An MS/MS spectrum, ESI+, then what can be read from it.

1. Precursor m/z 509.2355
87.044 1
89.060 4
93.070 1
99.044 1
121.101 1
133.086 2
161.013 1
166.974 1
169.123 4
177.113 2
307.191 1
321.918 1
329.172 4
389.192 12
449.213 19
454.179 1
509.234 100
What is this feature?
Low-mass fragments fit 169.123 C10H17O2+, 121.101 C9H13+, 99.044 C5H7O2+, 93.070 C7H9+, 89.060 C4H9O2+, 87.044 C4H7O2+. Eluted at 6.1 min.

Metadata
Organism: Homo sapiens
Instrument: Q Exactive
Material: feces
Method: Q Exactive
Dataset: AMG SeedGrant
